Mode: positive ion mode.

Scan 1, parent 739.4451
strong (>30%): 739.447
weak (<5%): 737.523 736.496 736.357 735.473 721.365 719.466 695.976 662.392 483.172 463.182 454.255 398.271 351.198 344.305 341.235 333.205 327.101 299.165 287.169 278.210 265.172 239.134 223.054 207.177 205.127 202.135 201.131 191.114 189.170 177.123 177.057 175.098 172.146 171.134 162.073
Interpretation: Tentative composition C34H68NaO15+. Another ion of the same compound would help confirm this. It comes off at 304 s.

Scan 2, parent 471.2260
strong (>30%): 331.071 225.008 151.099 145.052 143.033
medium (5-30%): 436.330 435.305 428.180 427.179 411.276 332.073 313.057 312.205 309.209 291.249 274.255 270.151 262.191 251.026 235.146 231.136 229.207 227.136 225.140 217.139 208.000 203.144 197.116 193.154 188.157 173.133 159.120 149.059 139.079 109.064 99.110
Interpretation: C20H39O10S+; most likely C20H38O10S as [M+H]+. No structure assigned. A better scan would help confirm this. It comes off at 304 s.
Candidates for C20H38O10S [M+H]+, with the chance of each: 0.06 CCCCCCCCCCOCCOCCOCCOC(=O)CC(C(=O)O)S(=O)(=O)O (in silico); 0.04 CCCCCCCCCCOCCOCCOCCOC(=O)C(CC(=O)O)S(=O)(=O)O (in silico); 0.90 not listed
Annotated peaks: 331.071 = C10H19O10S+ loss of C10H20; 313.057 = C10H17O9S+ loss of C10H22O; 309.209 = C15H33O4S+ loss of C5H6O6; 235.146 = C18H19+; 231.136 = C15H19O2+; 225.008 = C6H9O7S+; 203.144 = C14H19O+; 197.116 = C11H17O3+; 173.133 = C13H17+; 159.120 = C9H19S+; 149.059 = C9H9O2+; 143.033 = C6H7O4+; 109.064 = C7H9O+

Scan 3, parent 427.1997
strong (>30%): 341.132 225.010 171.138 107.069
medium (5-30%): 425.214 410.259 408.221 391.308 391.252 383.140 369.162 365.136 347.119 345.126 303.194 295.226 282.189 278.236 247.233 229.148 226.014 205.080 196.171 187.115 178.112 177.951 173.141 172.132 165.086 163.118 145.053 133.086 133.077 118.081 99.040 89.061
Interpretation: Composition C18H35O9S+; not identified further. A better scan would help confirm this. Some main peaks are unassigned, so the spectrum may be mixed. It comes off at 304 s.

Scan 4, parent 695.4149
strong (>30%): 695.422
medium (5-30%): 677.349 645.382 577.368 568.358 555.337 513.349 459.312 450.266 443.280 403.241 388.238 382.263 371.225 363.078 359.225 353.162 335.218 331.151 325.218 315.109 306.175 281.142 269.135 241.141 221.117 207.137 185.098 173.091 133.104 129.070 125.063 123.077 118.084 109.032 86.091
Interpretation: Tentative composition C32H64NaO14+. Another ion of the same compound would help confirm this. It comes off at 305 s.

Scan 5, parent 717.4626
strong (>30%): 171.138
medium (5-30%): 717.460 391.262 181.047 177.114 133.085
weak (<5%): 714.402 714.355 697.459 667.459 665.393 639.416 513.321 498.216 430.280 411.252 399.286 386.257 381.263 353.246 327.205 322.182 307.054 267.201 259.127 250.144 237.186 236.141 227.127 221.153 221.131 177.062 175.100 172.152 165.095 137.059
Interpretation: Tentatively CCCCCCCC(=O)OCCOCCOCCOCCOCCOCCOCCOCCOCCOCCOCCOCCOCCO (C34H68O15, [M+H]+). Likely class: Fatty Acyls. A better scan would help confirm this. It comes off at 305 s.
Candidates for C34H68O15 [M+H]+, with the chance of each: 0.70 CCCCCCCC(=O)OCCOCCOCCOCCOCCOCCOCCOCCOCCOCCOCCOCCOCCO; 0.30 not listed
Annotated peaks: 717.460 = precursor; 391.262 = C27H35O2+; 353.246 = C24H33O2+; 171.138 = C10H19O2+; 133.085 = C6H13O3+

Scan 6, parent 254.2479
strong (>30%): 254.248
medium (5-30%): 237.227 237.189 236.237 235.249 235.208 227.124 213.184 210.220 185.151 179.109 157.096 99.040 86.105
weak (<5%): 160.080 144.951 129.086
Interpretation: Tentative composition C16H32NO+. It comes off at 305 s.

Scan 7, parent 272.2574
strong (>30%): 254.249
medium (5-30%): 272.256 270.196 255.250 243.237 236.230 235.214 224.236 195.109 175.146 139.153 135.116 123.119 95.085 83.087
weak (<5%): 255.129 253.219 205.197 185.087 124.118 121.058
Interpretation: C16H34NO2+; most likely C16H33NO2 as [M+H]+. No structure assigned. It comes off at 306 s.
Candidates for C16H33NO2 [M+H]+, with the chance of each: 0.17 3-dehydrohexadecasphinganine, CCCCCCCCCCCCCC(=O)C(N)CO; 0.83 not listed
Annotated peaks: 272.256 = precursor; 254.249 = C16H32NO+ loss of H2O; 224.236 = C15H30N+ loss of CH4O2; 135.116 = C10H15+ loss of C6H19NO2; 95.085 = C7H11+ loss of C9H23NO2

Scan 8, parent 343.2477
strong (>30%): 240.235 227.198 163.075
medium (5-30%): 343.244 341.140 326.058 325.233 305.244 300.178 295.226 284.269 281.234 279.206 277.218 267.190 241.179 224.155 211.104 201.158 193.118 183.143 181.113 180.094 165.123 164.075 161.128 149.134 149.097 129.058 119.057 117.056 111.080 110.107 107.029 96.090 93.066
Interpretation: Tentative composition C19H35O5+. A better scan would help confirm this. Some main peaks are unassigned, so the spectrum may be mixed. It comes off at 309 s.

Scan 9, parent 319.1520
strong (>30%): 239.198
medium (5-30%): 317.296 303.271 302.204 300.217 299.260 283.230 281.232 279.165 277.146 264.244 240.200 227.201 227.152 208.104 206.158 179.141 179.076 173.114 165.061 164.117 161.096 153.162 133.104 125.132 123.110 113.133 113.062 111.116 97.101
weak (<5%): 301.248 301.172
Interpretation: Small ions: 125.132 C9H17+, 113.133 C8H17+, 111.116 C8H15+, 97.101 C7H13+. It comes off at 309 s.

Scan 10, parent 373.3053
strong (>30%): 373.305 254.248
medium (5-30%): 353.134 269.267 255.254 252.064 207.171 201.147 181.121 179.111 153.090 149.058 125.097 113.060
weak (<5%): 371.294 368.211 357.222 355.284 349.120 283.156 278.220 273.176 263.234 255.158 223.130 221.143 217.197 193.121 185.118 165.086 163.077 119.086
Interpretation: C20H41N2O4+; most likely C20H40N2O4 as [M+H]+. No structure assigned. Likely class: Carboxylic acids and derivatives. It comes off at 310 s.
Candidates for C20H40N2O4 [M+H]+, with the chance of each: 0.48 CCCCCCCCCCCCCC(=O)NCCN(CCO)CC(=O)O; 0.03 CCCCCCCCCCCCCC(=O)NCCN(CC(=O)O)C(C)O; 0.03 CCCCCCCCCCCC(=O)N(CC)CCN(CCO)CC(=O)O; 0.46 not listed
Annotated peaks: 373.305 = precursor; 263.234 = C13H31N2O3+ loss of C7H10O; 254.248 = C16H32NO+ loss of C4H9NO3; 207.171 = C9H23N2O3+ loss of C11H18O; 201.147 = C11H21O3+ loss of C9H20N2O; 193.121 = C12H17O2+ loss of C8H24N2O2; 181.121 = C11H17O2+ loss of C9H24N2O2; 153.090 = C9H13O2+; 119.086 = C9H11+; 113.060 = C6H9O2+

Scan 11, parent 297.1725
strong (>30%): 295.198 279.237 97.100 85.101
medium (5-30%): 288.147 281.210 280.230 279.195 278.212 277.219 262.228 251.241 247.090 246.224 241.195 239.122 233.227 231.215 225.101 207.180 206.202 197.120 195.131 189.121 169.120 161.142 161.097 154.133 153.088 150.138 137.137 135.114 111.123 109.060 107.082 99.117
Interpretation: Small ions: 99.117 C7H15+, 97.100 C7H13+, 85.101 C6H13+. It comes off at 310 s.

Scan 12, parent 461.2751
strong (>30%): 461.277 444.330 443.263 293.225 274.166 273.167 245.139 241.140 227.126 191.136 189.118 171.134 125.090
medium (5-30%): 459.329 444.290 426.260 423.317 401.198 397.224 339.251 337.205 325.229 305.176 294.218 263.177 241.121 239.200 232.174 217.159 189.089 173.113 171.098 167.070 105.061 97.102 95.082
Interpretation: Composition C23H41O9+; not identified further. A better scan would help confirm this. Some main peaks are unassigned, so the spectrum may be mixed. It comes off at 311 s.

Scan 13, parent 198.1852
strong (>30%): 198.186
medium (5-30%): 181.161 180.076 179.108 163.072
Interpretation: Composition C12H24NO+; not identified further. It comes off at 312 s.

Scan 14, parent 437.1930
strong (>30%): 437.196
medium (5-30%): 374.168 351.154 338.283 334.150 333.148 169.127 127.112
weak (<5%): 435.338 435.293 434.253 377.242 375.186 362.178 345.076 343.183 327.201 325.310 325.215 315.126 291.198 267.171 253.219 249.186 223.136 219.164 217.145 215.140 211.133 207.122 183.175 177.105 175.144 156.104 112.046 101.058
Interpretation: Tentative composition C24H30NaO6+. A better scan would help confirm this. It comes off at 313 s.

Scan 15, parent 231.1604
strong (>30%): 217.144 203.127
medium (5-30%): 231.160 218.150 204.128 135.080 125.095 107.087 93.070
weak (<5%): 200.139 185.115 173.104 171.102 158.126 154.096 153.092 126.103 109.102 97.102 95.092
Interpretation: Tentatively 9-O-ethyl 1-O-methyl nonanedioate, CCOC(=O)CCCCCCCC(=O)OC (C12H22O4, [M+H]+). Likely class: Fatty Acyls. It comes off at 317 s.
Candidates for C12H22O4 [M+H]+, with the chance of each: 0.63 9-O-ethyl 1-O-methyl nonanedioate, CCOC(=O)CCCCCCCC(=O)OC; 0.37 not listed
Annotated peaks: 231.160 = precursor; 217.144 = C11H21O4+ loss of CH2; 203.127 = C10H19O4+ loss of C2H4; 135.080 = C9H11O+ loss of C3H12O3; 125.095 = C8H13O+ loss of C4H10O3; 97.102 = C7H13+ loss of C5H10O4; 93.070 = C7H9+ loss of C5H14O4

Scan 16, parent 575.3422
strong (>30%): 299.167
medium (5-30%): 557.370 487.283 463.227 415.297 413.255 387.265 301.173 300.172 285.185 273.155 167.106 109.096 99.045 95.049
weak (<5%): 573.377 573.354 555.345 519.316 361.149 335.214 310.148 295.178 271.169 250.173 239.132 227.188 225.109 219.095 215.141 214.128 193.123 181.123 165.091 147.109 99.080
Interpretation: Tentative composition C29H51O11+. A better scan would help confirm this. It comes off at 319 s.

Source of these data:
Source: Homo sapiens
Acquired on: maXis
Preparation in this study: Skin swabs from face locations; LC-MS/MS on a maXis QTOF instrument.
Time: day 14, 24 hours after use
Treatment: Colgate facial cleanser
Material: facial skin swab
Title: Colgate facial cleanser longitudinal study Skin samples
